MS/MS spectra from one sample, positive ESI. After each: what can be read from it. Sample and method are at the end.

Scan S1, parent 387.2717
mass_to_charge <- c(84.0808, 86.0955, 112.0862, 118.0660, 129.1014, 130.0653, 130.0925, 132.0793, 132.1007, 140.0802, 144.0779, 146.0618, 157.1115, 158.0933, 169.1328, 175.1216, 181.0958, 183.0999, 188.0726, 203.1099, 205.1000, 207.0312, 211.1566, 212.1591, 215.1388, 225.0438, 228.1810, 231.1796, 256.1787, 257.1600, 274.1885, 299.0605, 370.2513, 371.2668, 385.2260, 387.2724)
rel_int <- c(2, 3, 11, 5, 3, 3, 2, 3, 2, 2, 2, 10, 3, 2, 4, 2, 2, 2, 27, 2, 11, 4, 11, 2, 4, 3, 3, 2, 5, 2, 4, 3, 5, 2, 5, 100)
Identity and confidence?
Likely formula C17H34N6O4 ([M+H]+, ion C17H35N6O4+). Eluted at 79 s.

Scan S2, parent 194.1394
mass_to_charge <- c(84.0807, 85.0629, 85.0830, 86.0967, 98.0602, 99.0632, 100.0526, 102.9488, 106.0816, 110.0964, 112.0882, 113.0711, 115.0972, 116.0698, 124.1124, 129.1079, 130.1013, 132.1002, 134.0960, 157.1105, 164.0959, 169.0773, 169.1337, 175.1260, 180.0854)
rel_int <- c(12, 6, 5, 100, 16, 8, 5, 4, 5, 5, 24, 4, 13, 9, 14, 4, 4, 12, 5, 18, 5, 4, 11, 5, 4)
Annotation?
Tentative composition C8H20NO4+. This scan alone may not settle the call. Estimated probability 0.82. Eluted at 76 s.

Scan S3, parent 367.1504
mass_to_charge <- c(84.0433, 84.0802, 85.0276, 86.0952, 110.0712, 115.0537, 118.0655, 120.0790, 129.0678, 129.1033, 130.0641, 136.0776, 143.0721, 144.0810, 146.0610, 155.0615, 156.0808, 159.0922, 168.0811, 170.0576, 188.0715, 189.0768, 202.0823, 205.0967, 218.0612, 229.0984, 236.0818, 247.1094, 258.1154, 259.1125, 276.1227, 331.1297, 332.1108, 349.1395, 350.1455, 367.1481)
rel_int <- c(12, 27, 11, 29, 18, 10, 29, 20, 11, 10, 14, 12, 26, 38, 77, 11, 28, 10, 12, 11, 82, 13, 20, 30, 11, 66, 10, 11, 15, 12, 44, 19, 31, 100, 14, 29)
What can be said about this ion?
Precursor loses H2O to 349.1395, 2 H2O to 331.1297, C6H10O5 to 205.0967. Likely formula C17H22N2O7 ([M+H]+, ion C17H23N2O7+). This scan alone may not settle the call. Estimated probability 0.77. Eluted at 72 s.
Chance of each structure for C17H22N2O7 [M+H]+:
- 1-beta-D-Glucopyranosyl-L-tryptophan, NC(Cc1cn(C2OC(CO)C(O)C(O)C2O)c2ccccc12)C(=O)O: 13%
- NC(Cc1c[nH]c2ccccc12)C(=O)C(=O)C(O)C(O)C(O)C(O)CO: 7%
- NC(Cc1c[nH]c2ccccc12)C(=O)C(O)C(=O)C(O)C(O)C(O)CO: 3%
- N-(1-Deoxy-1-fructosyl)tryptophan, O=C(O)C(Cc1c[nH]c2ccccc12)NCC1(O)OC(CO)C(O)C1O: 3%
- other: 74%

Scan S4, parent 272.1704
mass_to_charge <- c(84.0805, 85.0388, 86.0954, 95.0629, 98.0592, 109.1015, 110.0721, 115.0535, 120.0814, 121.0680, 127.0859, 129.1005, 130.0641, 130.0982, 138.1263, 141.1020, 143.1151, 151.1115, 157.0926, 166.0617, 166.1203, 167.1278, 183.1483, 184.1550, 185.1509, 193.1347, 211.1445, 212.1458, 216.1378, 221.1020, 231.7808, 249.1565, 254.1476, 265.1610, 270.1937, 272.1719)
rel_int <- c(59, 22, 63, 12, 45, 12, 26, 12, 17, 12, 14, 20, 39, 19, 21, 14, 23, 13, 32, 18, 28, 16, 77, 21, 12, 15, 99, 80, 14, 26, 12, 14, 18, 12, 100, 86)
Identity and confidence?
Tentative composition C11H22N5O3+. This scan alone may not settle the call. Eluted at 80 s.

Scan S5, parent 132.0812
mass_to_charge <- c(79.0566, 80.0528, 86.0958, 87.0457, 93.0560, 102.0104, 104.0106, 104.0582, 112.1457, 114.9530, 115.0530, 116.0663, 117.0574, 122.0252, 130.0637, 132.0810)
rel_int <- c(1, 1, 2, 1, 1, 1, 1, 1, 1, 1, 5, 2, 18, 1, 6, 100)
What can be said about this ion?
The ion is C9H10N+. This scan alone may not settle the call. Estimated probability 0.98. Eluted at 76 s.

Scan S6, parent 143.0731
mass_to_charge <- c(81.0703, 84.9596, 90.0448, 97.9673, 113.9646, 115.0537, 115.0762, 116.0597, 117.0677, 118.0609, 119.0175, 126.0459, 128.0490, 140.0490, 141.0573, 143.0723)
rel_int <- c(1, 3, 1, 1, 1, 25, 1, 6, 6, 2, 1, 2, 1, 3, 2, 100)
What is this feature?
Low-mass fragments fit 128.0490 C9H6N+, 115.0537 C9H7+. Eluted at 81 s.

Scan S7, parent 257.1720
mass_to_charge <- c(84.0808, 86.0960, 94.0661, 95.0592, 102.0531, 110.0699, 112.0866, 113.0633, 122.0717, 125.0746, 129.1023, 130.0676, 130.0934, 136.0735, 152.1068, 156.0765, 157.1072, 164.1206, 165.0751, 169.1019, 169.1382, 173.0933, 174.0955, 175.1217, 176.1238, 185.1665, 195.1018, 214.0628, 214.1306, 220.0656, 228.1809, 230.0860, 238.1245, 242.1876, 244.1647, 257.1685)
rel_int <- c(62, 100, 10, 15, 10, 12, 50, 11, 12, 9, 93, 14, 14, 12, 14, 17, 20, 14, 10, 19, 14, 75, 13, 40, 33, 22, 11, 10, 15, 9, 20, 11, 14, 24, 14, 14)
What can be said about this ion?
Low-mass fragments fit 156.0765 C6H10N3O2+, 112.0866 C5H10N3+, 86.0960 C5H12N+, 84.0808 C5H10N+. Commonly read as 86.0960 (leucine or isoleucine immonium), 84.0808 (lysine or pipecolate immonium), though other structures fit. Eluted at 71 s.

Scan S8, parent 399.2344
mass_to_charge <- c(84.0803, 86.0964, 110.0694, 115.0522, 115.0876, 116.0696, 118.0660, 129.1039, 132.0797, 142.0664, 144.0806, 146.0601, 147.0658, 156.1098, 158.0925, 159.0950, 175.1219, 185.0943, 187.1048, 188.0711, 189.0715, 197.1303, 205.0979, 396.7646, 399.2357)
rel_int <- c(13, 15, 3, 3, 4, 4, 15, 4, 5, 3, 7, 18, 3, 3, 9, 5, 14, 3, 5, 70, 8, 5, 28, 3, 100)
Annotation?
[M+H]+ of C17H30N6O5; a weak lead is Pyroglutamylisoleucylarginine, CCC(C)C(NC(=O)C1CCC(=O)N1)C(=O)NC(CCCN=C(N)N)C(=O)O or something close to it. Estimated probability 0.65. Eluted at 80 s.

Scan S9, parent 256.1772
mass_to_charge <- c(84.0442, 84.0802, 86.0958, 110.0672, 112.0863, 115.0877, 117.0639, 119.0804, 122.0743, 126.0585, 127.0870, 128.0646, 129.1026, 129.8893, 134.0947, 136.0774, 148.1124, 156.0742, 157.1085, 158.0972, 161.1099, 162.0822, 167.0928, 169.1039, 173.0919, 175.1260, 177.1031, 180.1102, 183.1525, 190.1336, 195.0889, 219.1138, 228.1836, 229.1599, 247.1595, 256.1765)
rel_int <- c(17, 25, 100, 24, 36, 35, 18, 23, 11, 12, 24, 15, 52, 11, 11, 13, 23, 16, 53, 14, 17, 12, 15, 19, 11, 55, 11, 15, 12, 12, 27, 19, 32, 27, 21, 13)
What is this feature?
Low-mass fragments fit 148.1124 C10H14N+, 115.0877 C5H11N2O+, 112.0863 C5H10N3+, 86.0958 C5H12N+, 84.0802 C5H10N+. Commonly read as 86.0958 (leucine or isoleucine immonium), 84.0802 (lysine or pipecolate immonium), though other structures fit. Eluted at 80 s.

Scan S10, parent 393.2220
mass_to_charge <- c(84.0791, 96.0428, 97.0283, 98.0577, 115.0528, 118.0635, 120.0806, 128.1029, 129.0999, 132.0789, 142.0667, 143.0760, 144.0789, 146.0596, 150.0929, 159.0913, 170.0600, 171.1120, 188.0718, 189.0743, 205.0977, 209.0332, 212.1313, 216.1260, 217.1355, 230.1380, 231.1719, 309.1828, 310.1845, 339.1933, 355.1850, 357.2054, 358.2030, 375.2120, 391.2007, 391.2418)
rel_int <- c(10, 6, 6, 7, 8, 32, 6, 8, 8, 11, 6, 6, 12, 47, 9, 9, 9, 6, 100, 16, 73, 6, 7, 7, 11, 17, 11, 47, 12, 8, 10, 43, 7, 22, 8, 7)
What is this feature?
Precursor loses H2O to 375.2120. Tentative composition C17H33N2O8+. This scan alone may not settle the call. Estimated probability 0.61. Eluted at 80 s.

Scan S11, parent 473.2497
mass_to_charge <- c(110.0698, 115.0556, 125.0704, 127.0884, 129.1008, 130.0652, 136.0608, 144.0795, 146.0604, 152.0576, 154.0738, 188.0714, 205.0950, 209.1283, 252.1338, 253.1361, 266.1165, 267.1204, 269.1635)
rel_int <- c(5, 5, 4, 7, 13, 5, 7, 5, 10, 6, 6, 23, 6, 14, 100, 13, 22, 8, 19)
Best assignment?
Tentative composition C23H33N6O5+. Estimated probability 0.58. Eluted at 82 s.

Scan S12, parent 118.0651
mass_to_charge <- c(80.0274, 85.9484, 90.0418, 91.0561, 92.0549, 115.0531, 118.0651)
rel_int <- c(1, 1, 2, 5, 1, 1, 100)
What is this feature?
The ion is C8H8N+. This scan alone may not settle the call. Eluted at 69 s.

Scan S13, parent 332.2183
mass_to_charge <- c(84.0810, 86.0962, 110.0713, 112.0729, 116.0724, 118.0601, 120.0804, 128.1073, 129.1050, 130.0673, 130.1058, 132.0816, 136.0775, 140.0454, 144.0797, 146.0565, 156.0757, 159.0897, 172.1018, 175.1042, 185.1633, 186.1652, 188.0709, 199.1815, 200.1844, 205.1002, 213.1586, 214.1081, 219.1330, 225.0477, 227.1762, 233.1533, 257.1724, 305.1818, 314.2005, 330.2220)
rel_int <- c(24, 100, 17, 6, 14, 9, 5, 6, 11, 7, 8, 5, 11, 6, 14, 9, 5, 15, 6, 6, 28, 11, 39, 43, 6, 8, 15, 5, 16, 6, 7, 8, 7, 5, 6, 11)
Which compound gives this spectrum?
Tentative composition C15H30N3O5+. This scan alone may not settle the call. Estimated probability 0.82. Eluted at 73 s.
Chance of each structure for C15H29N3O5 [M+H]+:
- Leu-Val-Thr, CC(C)CC(N)C(=O)NC(C(=O)NC(C(=O)O)C(C)O)C(C)C: 5%
- Marimastat, CNC(=O)C(NC(=O)C(CC(C)C)C(O)C(=O)NO)C(C)(C)C: 4%
- Ile-Ser-Ile, CCC(C)C(N)C(=O)NC(CO)C(=O)NC(C(=O)O)C(C)CC: 3%
- Ile-Val-Thr, CCC(C)C(N)C(=O)NC(C(=O)NC(C(=O)O)C(C)O)C(C)C: 3%
- other: 85%

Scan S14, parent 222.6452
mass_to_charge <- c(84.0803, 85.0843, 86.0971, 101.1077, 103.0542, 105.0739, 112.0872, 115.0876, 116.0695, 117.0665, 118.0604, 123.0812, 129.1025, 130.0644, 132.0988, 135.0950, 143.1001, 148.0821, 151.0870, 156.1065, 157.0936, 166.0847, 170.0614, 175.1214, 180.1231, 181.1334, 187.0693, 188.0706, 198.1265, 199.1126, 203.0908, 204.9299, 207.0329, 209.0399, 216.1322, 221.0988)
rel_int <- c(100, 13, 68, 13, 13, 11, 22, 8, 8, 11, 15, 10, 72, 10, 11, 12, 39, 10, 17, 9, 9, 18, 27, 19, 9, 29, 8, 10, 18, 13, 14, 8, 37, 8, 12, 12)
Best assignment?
Not annotated. Eluted at 73 s.

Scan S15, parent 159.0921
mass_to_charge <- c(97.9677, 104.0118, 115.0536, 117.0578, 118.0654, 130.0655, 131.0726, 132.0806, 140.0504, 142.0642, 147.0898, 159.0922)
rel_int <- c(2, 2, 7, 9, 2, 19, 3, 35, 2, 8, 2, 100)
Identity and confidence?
Precursor loses HCN to 132.0806. Likely formula C10H10N2 ([M+H]+, ion C10H11N2+). Estimated probability 0.89. Eluted at 67 s.
Chance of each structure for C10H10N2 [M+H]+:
- 1,2,3,4-tetrahydropyrrolo[2,3-b]indole, c1ccc2c3c([nH]c2c1)NCC3: 39%
- 3-(aziridin-2-yl)-1H-indole, c1ccc2c(C3CN3)c[nH]c2c1: 10%
- 2-(1H-indol-3-yl)ethanimine, N=CCc1c[nH]c2ccccc12: 6%
- other: 45%

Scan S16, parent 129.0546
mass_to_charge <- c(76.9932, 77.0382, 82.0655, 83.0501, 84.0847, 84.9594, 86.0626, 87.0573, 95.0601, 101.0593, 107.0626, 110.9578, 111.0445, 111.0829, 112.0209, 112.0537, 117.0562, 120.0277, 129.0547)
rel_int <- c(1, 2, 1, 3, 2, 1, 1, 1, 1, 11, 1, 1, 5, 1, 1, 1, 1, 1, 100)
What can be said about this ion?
Precursor loses H2O to 111.0445, CO to 101.0593, CH2O2 to 83.0501. Likely formula C6H8O3 ([M+H]+, ion C6H9O3+). This scan alone may not settle the call. Estimated probability 0.82. Eluted at 71 s.
Chance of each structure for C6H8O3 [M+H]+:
- Furaneol, CC1=C(O)C(=O)C(C)O1: 17%
- Sotolon, CC1=C(O)C(=O)OC1C: 7%
- Dihydro-4,4-dimethyl-2,3-furandione, CC1(C)COC(=O)C1=O: 5%
- other: 71%

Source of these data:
Species: Eggerthella lenta
Acquired on: maXis
Preparation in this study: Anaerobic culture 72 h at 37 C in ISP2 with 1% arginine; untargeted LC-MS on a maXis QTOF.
This injection: medium: ISP2 with 1% arginine; time: 72 h; setting: anaerobic, 37 C; method: maXis; strain: 28B
Study: UCSF E lenta cultures of 30 isolates
Keywords: culture
Accession: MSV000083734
